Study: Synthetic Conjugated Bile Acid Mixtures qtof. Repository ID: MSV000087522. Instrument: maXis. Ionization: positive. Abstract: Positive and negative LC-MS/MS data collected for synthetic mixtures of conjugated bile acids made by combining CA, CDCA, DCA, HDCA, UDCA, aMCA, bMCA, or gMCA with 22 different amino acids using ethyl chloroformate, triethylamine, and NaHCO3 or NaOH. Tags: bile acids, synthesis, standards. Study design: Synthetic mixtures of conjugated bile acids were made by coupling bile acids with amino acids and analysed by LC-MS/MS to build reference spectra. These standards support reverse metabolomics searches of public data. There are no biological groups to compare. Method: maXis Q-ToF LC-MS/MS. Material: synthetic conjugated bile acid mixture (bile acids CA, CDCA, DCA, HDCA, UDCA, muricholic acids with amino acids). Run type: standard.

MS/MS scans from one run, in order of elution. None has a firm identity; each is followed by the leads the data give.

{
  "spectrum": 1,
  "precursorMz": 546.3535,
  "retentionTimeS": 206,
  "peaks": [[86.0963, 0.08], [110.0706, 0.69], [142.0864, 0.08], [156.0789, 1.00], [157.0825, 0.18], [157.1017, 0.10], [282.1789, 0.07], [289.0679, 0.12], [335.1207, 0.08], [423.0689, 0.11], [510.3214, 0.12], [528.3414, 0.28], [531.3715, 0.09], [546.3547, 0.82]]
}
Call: Best ion formula, uncertain: C30H48N3O6+. Confidence 0.85.
Peak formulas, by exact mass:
- m/z 86.0963 C5H12N+
- m/z 110.0706 C5H8N3+
- m/z 142.0864 C7H12NO2+
- m/z 157.1017 C12H13+
- m/z 546.3547 C30H48N3O6+ (precursor)

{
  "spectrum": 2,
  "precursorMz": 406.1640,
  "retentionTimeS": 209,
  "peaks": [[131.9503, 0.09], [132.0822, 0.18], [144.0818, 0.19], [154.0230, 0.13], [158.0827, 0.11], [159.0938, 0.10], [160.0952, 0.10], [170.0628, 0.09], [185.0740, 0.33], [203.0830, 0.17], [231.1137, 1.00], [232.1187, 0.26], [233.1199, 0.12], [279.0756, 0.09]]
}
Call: Neutral losses: C8H13NO5 to 203.0830. Small ions: 158.0827 C7H12NO3+, 144.0818 C10H10N+, 132.0822 C9H10N+.

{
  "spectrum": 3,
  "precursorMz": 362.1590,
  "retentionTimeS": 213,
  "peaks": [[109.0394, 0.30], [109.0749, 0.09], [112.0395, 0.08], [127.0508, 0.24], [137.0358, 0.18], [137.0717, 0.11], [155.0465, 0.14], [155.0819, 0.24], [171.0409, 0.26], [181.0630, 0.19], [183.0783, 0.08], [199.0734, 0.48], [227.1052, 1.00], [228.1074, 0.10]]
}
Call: Best ion formula, uncertain: C14H24N3O8+. Confidence 0.54.
Peak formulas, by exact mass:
- m/z 109.0394 C5H5N2O+
- m/z 112.0395 C5H6NO2+
- m/z 127.0508 C5H7N2O2+
- m/z 137.0358 C6H5N2O2+
- m/z 137.0717 C7H9N2O+
- m/z 155.0465 C6H7N2O3+
- m/z 155.0819 C7H11N2O2+
- m/z 171.0409 C6H7N2O4+
- m/z 181.0630 C8H9N2O3+
- m/z 183.0783 C8H11N2O3+
- m/z 199.0734 C8H11N2O4+
- m/z 227.1052 C10H15N2O4+

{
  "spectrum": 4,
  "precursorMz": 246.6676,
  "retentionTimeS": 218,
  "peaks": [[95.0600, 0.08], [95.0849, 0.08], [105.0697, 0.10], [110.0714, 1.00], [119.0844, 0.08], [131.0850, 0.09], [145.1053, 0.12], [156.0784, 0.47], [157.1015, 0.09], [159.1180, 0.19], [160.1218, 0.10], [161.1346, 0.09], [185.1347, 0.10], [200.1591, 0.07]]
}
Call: Not annotated.

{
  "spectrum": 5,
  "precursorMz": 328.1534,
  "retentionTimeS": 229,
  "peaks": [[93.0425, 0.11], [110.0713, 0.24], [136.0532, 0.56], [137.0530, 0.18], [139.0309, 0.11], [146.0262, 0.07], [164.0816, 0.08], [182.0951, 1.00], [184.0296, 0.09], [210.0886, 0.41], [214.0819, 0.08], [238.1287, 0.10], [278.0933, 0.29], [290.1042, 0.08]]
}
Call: Neutral losses: C6H10O4 to 182.0951.

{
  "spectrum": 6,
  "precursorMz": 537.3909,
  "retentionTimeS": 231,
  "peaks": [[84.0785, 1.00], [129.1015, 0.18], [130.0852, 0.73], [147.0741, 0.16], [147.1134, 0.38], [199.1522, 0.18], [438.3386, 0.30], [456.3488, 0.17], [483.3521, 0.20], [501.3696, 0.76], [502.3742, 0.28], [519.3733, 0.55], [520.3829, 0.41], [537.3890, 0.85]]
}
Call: Likely formula C30H52N2O6 ([M+H]+, ion C30H53N2O6+).

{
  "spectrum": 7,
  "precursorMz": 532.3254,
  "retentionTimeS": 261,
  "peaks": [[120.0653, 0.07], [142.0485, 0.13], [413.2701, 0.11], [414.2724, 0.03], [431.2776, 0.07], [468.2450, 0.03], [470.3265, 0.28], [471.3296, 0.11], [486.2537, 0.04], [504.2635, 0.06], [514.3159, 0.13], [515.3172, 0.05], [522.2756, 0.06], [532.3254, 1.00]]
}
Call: [M+Na]+ of C28H47NO7; probably Thr-CA, CC(O)C(NC(=O)CCC(C)C1CCC2C3C(O)CC4CC(O)CCC4(C)C3CC(O)C12C)C(=O)O or a near isomer. Class: Steroids and steroid derivatives. Confidence 0.88.
Peak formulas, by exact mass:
- m/z 120.0653 C4H10NO3+
- m/z 142.0485 C4H9NNaO3+
- m/z 431.2776 C24H40NaO5+
- m/z 470.3265 C27H45NNaO4+
- m/z 514.3159 C28H45NNaO6+
- m/z 532.3254 C28H47NNaO7+ (precursor)

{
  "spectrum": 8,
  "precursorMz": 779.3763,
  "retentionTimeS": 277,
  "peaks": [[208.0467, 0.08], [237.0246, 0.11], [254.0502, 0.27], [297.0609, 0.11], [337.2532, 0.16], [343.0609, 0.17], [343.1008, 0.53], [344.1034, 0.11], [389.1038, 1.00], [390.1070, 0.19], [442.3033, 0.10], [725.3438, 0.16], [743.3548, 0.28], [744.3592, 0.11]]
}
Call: Neutral losses: 2 H2O to 743.3548, 3 H2O to 725.3438.

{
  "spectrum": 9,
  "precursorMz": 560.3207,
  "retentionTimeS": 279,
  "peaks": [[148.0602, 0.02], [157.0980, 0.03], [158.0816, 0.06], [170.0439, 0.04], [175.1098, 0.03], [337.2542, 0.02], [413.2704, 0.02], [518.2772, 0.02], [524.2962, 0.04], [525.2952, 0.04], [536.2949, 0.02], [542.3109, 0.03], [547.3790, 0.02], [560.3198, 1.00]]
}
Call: Best ion formula, uncertain: C29H47NNaO8+. Class: Steroids and steroid derivatives. Confidence 0.80.
Peak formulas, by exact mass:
- m/z 148.0602 C5H10NO4+
- m/z 158.0816 C7H12NO3+
- m/z 170.0439 C5H9NNaO4+
- m/z 175.1098 C10H16NaO+
- m/z 518.2772 C26H41NNaO8+
- m/z 542.3109 C29H45NNaO7+
- m/z 560.3198 C29H47NNaO8+ (precursor)
Candidates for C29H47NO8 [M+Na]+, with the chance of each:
- CC(CCC(=O)O)C1CCC2C3C(O)CC4CC(OC(=O)CCC(N)C(=O)O)CCC4(C)C3CC(O)C12C: 0.20
- not listed: 0.80

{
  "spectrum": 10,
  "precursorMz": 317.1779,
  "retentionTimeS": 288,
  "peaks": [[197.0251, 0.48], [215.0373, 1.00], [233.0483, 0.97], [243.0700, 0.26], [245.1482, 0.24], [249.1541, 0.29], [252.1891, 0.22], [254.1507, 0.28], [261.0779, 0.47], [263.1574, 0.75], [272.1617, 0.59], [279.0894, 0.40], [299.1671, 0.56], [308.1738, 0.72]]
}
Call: Neutral losses: H2O to 299.1671.

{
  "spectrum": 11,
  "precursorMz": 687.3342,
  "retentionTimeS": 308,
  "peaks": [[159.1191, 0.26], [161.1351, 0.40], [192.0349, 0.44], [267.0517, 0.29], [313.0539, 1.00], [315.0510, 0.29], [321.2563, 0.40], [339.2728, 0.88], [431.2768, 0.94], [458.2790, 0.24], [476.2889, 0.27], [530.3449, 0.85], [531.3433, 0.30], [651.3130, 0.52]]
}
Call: Neutral losses: 2 H2O to 651.3130.

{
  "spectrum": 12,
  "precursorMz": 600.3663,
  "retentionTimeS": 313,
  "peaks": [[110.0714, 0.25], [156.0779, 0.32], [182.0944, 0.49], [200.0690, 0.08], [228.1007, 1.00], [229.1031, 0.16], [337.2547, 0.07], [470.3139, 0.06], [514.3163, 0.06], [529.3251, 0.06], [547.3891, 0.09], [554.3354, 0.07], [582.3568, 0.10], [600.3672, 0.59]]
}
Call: Neutral losses: H2O to 582.3568. Tentative formulas, best first: C33H50N3O7+ (86% of fragment height).

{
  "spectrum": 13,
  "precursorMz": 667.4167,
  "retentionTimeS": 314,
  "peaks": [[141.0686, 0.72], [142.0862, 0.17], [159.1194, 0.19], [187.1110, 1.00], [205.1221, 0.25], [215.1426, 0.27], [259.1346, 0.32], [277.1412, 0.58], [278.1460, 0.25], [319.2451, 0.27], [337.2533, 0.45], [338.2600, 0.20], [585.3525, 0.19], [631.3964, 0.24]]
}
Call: Neutral losses: 2 H2O to 631.3964.

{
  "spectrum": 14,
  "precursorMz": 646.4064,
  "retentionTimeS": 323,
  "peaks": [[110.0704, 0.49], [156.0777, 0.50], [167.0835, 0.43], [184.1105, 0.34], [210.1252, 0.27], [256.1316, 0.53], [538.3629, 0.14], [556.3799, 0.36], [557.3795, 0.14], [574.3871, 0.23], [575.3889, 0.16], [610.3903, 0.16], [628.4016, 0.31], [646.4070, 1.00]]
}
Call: Best ion formula, uncertain: C35H56N3O8+. Confidence 0.54.
Peak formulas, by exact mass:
- m/z 156.0777 C6H10N3O2+
- m/z 167.0835 C8H11N2O2+
- m/z 210.1252 C10H16N3O2+
- m/z 256.1316 C11H18N3O4+
- m/z 556.3799 C32H50N3O5+
- m/z 557.3795 C29H53N2O8+
- m/z 574.3871 C32H52N3O6+
- m/z 610.3903 C35H52N3O6+
- m/z 628.4016 C35H54N3O7+
- m/z 646.4070 C35H56N3O8+ (precursor)

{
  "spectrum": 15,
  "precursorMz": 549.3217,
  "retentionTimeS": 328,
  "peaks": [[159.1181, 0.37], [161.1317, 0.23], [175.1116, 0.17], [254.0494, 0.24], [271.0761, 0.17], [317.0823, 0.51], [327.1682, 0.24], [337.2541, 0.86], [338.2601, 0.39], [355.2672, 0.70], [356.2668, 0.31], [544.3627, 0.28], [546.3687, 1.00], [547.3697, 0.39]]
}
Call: Small ions: 159.1181 C12H15+.

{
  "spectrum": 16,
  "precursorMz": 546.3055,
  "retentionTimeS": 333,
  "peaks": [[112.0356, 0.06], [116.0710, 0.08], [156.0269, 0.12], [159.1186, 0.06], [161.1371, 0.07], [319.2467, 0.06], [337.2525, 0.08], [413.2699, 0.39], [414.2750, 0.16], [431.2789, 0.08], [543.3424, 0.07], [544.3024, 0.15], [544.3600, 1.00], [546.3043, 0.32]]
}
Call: Best ion formula, uncertain: C28H45NNaO8+.

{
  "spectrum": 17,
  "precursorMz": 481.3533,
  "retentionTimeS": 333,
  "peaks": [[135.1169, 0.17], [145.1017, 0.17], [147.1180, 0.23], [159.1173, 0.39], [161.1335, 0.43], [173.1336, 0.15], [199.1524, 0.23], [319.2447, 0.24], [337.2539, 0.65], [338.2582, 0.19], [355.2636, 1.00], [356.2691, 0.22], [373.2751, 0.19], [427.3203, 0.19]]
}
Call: The ion is C28H49O6+.

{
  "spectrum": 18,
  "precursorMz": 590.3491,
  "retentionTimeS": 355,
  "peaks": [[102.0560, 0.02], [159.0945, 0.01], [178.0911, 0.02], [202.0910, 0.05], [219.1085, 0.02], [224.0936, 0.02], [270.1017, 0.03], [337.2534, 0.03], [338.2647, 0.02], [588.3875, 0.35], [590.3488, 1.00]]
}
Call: The ion is C31H53NNaO6S+. Another ion of the same compound would help confirm this.

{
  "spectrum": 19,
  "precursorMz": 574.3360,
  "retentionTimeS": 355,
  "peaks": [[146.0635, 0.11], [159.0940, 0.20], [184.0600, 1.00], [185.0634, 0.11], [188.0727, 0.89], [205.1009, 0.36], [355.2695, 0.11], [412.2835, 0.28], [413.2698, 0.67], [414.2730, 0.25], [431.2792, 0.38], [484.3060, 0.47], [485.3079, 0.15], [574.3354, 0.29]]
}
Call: Best ion formula, uncertain: C30H49NNaO8+. Confidence 0.61.
Peak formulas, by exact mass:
- m/z 188.0727 C11H10NO2+
- m/z 412.2835 C24H39NNaO3+
- m/z 574.3354 C30H49NNaO8+ (precursor)

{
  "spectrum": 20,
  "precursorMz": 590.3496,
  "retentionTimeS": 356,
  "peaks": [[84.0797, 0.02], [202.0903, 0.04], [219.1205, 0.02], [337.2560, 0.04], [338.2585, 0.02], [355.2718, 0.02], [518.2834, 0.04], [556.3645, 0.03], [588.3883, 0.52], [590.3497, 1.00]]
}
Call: The ion is C31H53NNaO6S+. Another ion of the same compound would help confirm this.

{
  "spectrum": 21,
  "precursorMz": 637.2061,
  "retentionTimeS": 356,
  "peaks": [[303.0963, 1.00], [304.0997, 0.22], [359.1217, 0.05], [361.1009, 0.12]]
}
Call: Tentative formulas, best first: C30H38O13P+ (96% of fragment height).

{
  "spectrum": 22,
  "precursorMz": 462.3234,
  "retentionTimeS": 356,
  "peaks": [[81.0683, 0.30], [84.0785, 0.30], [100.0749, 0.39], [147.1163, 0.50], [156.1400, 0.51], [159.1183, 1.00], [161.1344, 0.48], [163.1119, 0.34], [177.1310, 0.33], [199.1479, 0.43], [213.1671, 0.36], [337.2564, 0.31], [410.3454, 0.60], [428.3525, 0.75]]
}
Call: Best ion formula, uncertain: C27H44NO5+.

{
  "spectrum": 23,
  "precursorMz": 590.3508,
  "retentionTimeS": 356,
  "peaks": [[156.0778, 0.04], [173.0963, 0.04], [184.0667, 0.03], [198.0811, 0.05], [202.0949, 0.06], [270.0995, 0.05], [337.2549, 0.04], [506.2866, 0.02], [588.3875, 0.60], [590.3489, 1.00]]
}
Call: The ion is C31H53NNaO6S+. Another ion of the same compound would help confirm this.

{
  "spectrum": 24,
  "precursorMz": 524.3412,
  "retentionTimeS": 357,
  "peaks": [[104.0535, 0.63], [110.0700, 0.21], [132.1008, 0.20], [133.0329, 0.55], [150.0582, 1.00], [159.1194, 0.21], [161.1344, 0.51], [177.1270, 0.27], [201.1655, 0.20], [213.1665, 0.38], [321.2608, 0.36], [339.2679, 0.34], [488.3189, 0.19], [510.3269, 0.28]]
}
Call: [M+H]+ of C29H49NO5S; probably Met-CDCA, CSCCC(NC(=O)CCC(C)C1CCC2C3C(O)CC4CC(O)CCC4(C)C3CCC12C)C(=O)O or a near isomer. Class: Steroids and steroid derivatives. Confidence 0.84.
Peak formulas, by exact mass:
- m/z 104.0535 C4H10NS+
- m/z 133.0329 C5H9O2S+
- m/z 150.0582 C5H12NO2S+
- m/z 161.1344 C12H17+
- m/z 177.1270 C12H17O+
- m/z 201.1655 C15H21+
- m/z 213.1665 C16H21+
- m/z 321.2608 C21H37S+
- m/z 339.2679 C24H35O+
- m/z 488.3189 C29H46NO3S+
- m/z 510.3269 C28H48NO5S+
Candidates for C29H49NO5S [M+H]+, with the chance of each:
- Met-CDCA, CSCCC(NC(=O)CCC(C)C1CCC2C3C(O)CC4CC(O)CCC4(C)C3CCC12C)C(=O)O: 0.14
- Met-HDCA, CSCCC(NC(=O)CCC(C)C1CCC2C3CC(O)C4CC(O)CCC4(C)C3CCC12C)C(=O)O (in silico): 0.03
- not listed: 0.83

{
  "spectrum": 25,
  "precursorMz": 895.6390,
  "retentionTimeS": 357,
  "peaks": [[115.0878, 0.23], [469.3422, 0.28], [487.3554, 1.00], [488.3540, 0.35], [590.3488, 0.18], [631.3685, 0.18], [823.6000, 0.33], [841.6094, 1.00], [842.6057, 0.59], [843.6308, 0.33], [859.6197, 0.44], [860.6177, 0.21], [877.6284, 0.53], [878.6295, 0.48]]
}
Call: Neutral losses: H2O to 877.6284, 2 H2O to 859.6197, 3 H2O to 841.6094. Small ions: 115.0878 C5H11N2O+.

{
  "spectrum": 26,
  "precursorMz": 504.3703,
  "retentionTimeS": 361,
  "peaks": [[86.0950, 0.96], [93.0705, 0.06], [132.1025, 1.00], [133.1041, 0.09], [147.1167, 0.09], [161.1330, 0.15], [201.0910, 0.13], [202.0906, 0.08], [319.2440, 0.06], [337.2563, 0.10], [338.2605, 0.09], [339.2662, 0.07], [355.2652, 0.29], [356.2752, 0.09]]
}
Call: Likely formula C30H49NO5 ([M+H]+, ion C30H50NO5+). Confidence 0.81.
Peak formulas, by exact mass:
- m/z 93.0705 C7H9+
- m/z 132.1025 C6H14NO2+
- m/z 147.1167 C11H15+
- m/z 161.1330 C12H17+
- m/z 201.0910 C13H13O2+
- m/z 355.2652 C24H35O2+

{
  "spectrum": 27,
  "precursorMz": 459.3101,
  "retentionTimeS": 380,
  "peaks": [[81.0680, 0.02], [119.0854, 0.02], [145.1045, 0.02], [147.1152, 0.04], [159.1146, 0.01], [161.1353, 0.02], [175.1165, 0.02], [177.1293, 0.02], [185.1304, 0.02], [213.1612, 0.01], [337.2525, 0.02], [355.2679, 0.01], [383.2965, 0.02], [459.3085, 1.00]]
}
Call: Best ion formula, uncertain: C26H44NaO5+. Confidence 0.80.
Peak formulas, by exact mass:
- m/z 119.0854 C9H11+
- m/z 177.1293 C12H17O+
- m/z 459.3085 C26H44NaO5+ (precursor)
Candidates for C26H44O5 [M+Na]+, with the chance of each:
- CC(CCCCC(=O)O)C1CCC2C3C(O)C(O)C4CC(O)CCC4(C)C3CCC12C: 0.30
- CCC1C(O)C2C(CC(O)C3(C)C(C(C)CCC(=O)O)CCC23)C2(C)CCC(O)CC12: 0.11
- CCC1C(O)C2C3CCC(C(C)CCC(=O)O)C3(C)CC(O)C2C2(C)CCC(O)CC12: 0.08
- CCC1C(O)C2C(CCC3(C)C2CC(O)C3C(C)CCC(=O)O)C2(C)CCC(O)CC12: 0.05
- not listed: 0.46

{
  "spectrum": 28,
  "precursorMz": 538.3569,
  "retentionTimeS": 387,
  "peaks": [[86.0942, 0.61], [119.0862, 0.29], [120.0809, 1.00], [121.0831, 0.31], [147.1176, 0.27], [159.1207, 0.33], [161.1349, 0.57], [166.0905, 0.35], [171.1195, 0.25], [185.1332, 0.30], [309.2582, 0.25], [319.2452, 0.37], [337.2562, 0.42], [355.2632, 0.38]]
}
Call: Best ion formula, uncertain: C33H48NO5+.

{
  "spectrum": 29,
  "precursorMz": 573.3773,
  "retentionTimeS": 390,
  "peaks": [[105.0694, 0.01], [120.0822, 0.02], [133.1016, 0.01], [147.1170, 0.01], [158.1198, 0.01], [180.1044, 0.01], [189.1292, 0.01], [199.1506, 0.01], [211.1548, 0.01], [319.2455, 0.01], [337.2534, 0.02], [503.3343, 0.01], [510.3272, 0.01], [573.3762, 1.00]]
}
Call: Small ions: 133.1016 C10H13+, 120.0822 C8H10N+.
